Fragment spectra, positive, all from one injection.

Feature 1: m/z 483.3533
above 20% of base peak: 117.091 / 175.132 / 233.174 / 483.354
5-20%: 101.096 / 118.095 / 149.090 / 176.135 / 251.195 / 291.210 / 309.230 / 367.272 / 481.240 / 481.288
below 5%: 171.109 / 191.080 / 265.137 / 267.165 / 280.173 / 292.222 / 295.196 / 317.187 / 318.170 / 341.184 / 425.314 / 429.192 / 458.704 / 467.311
[M+H]+ of C24H50O9, probably PPG (8), CC(O)COC(C)COC(C)COC(C)COC(C)COC(C)COC(C)COC(C)CO. Likely class: Organooxygen compounds. tR 253 s.
Peak formulas, by exact mass: 101.096 = C6H13O+; 117.091 = C6H13O2+; 233.174 = C12H25O4+; 483.354 = precursor
Chance of each structure for C24H50O9 [M+H]+: PPG (8), CC(O)COC(C)COC(C)COC(C)COC(C)COC(C)COC(C)COC(C)CO (0.82); CC(O)COC(C)COC(C)COC(C)COCC(C)OCC(C)OCC(C)OCC(C)O (0.04); not listed (0.14)

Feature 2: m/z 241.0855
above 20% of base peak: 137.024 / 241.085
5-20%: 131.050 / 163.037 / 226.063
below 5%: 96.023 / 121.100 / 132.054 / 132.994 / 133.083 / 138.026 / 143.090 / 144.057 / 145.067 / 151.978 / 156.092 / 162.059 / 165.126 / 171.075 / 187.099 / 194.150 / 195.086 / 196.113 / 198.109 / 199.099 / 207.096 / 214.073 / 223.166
Tentatively 7-Hydroxyflavanone, O=C1CC(c2ccccc2)Oc2cc(O)ccc21 or a related isomer (C15H12O3, [M+H]+). tR 248 s.
Peak formulas, by exact mass: 131.050 = C9H7O+; 137.024 = C7H5O3+; 226.063 = C14H10O3+•; 241.085 = precursor
Chance of each structure for C15H12O3 [M+H]+: 6-Hydroxyflavanone, O=C1CC(c2ccccc2)Oc2ccc(O)cc21 (0.26); 7-Hydroxyflavanone, O=C1CC(c2ccccc2)Oc2cc(O)ccc21 (0.14); 2-phenyl-3,6-dihydro-2H-chromene-4,7-dione, O=C1C=C2OC(c3ccccc3)CC(=O)C2=CC1 (0.05); not listed (0.55)

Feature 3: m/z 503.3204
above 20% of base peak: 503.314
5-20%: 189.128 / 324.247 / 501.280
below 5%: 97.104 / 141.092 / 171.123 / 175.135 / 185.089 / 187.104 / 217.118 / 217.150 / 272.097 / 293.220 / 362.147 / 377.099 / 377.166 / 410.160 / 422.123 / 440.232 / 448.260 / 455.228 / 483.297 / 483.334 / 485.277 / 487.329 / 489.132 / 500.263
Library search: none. No confident formula. Small ions: 141.092 C8H13O2+. tR 259 s.

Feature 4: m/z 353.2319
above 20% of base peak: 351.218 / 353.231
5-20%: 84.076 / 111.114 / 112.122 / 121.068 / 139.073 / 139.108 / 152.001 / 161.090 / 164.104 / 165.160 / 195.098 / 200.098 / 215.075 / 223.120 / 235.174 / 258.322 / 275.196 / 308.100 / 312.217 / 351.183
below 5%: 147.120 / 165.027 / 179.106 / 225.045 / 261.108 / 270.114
Best ion formula, uncertain: C20H33O5+. tR 243 s.

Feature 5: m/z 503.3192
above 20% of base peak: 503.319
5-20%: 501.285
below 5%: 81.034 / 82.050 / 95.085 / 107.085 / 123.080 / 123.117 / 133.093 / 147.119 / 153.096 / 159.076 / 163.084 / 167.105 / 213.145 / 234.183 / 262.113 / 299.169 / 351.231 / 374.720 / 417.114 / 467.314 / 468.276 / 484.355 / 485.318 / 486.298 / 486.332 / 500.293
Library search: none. No confident formula. Small ions: 159.076 C6H11N2O3+, 123.117 C9H15+, 95.085 C7H11+, 81.034 C5H5O+. tR 259 s.

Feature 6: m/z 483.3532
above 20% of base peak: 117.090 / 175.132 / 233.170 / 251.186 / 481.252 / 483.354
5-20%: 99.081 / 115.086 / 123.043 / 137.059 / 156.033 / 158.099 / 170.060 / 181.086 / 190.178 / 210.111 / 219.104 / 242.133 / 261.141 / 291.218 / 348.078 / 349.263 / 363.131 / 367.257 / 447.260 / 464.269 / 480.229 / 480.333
Best ion formula, uncertain: C24H51O9+. tR 252 s.

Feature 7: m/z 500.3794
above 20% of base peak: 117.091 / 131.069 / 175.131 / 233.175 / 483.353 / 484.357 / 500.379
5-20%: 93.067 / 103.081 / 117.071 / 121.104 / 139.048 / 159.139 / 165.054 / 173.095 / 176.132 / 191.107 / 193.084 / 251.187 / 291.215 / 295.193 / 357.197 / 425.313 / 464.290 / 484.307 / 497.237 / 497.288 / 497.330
Likely PPG (8), CC(O)COC(C)COC(C)COC(C)COC(C)COC(C)COC(C)COC(C)CO or a close isomer (C24H50O9, [M+NH4]+). tR 254 s.
Peak formulas, by exact mass: 117.071 = C9H9+; 117.091 = C6H13O2+; 173.095 = C12H13O+; 191.107 = C12H15O2+; 233.175 = C12H25O4+; 251.187 = C12H27O5+; 483.353 = C24H51O9+ loss of NH3; 500.379 = precursor
Chance of each structure for C24H50O9 [M+NH4]+: PPG (8), CC(O)COC(C)COC(C)COC(C)COC(C)COC(C)COC(C)COC(C)CO (0.43); not listed (0.57)

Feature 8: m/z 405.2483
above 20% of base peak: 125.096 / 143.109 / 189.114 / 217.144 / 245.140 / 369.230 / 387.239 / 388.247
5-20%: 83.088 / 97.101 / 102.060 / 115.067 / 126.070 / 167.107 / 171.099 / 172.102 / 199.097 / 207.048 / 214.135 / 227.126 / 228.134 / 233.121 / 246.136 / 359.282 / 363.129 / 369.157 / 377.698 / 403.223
Best ion formula, uncertain: C20H37O8+. This scan alone may not settle the call. tR 239 s.
Peak formulas, by exact mass: 97.101 = C7H13+; 125.096 = C8H13O+; 167.107 = C10H15O2+; 199.097 = C10H15O4+; 217.144 = C11H21O4+; 387.239 = C20H35O7+ loss of H2O

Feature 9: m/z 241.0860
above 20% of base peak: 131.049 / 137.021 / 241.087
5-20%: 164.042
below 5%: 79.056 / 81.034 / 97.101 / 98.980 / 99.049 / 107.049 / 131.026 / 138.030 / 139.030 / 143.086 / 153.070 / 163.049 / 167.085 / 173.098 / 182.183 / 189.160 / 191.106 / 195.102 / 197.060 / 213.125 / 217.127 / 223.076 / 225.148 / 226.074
The ion is C15H13O3+. tR 249 s.

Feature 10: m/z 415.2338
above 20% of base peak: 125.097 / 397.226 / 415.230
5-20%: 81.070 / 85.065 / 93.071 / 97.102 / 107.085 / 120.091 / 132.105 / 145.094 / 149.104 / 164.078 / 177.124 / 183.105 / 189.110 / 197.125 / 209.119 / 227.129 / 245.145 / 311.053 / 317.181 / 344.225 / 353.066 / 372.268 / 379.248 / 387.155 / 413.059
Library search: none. No confident formula. Small ions: 107.085 C8H11+, 93.071 C7H9+, 85.065 C5H9O+, 81.070 C6H9+. tR 250 s.

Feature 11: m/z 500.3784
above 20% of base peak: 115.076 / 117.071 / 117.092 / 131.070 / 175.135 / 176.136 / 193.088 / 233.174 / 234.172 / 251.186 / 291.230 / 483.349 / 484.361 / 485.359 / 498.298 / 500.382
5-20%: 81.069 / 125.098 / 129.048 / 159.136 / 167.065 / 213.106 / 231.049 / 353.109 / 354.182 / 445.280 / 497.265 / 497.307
Best ion formula, uncertain: C24H54NO9+. tR 255 s.

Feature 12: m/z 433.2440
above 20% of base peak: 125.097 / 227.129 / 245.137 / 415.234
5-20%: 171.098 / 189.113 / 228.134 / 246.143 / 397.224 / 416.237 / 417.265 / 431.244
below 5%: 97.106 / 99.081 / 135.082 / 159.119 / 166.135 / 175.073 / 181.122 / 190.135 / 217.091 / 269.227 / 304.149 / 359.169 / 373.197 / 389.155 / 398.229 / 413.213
Best ion formula, uncertain: C21H37O9+. This scan alone may not settle the call. tR 249 s.

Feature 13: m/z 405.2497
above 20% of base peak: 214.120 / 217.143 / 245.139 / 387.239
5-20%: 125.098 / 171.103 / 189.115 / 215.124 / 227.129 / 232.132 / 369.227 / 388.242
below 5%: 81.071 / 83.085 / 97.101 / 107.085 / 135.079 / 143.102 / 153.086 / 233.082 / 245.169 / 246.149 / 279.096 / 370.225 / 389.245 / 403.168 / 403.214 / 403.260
Best ion formula, uncertain: C20H37O8+. This scan alone may not settle the call. tR 241 s.
Peak formulas, by exact mass: 81.071 = C6H9+; 171.103 = C9H15O3+; 217.143 = C11H21O4+; 227.129 = C12H19O4+; 245.139 = C12H21O5+; 369.227 = C20H33O6+ loss of 2 H2O; 387.239 = C20H35O7+ loss of H2O

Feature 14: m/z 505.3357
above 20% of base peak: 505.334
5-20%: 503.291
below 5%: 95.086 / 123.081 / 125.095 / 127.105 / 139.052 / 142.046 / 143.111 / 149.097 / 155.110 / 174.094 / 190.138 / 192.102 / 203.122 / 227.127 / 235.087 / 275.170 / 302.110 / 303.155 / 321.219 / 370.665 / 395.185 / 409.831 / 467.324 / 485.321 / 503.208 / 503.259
Best ion formula, uncertain: C24H50NaO9+. This ion alone may not settle the call. tR 251 s.

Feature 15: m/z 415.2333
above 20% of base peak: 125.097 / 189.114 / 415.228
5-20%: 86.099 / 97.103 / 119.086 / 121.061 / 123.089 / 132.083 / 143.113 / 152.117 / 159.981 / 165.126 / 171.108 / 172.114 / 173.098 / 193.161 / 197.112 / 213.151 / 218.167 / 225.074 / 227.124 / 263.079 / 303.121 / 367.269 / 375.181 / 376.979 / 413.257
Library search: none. No confident formula. Small ions: 119.086 C9H11+. tR 247 s.

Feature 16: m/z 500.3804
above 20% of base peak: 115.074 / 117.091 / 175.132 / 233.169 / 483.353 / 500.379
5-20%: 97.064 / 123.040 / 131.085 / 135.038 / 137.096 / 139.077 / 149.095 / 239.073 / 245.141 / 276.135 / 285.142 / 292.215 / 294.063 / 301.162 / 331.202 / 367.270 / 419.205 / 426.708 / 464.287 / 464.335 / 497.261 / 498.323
The ion is C24H54NO9+. This scan alone may not settle the call. tR 252 s.

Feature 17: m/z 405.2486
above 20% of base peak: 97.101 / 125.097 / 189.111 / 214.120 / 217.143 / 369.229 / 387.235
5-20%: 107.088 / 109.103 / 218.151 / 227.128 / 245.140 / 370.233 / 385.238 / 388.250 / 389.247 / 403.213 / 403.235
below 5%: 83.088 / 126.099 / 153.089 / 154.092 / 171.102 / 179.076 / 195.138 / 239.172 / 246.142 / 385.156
Best ion formula, uncertain: C20H37O8+. This scan alone may not settle the call. tR 240 s.

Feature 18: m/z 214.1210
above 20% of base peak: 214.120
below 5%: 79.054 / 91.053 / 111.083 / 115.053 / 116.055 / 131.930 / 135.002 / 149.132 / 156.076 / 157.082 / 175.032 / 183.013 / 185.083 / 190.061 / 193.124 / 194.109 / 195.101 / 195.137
Best ion formula, uncertain: C12H17NNaO+. This ion alone may not settle the call. tR 243 s.

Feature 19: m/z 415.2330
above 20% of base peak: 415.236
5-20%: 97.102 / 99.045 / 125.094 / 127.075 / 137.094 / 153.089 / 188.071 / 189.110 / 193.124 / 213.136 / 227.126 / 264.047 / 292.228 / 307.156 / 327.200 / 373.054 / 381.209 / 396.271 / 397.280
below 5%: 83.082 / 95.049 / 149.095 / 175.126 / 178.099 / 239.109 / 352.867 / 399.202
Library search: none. No confident formula. Small ions: 127.075 C7H11O2+, 97.102 C7H13+. tR 249 s.
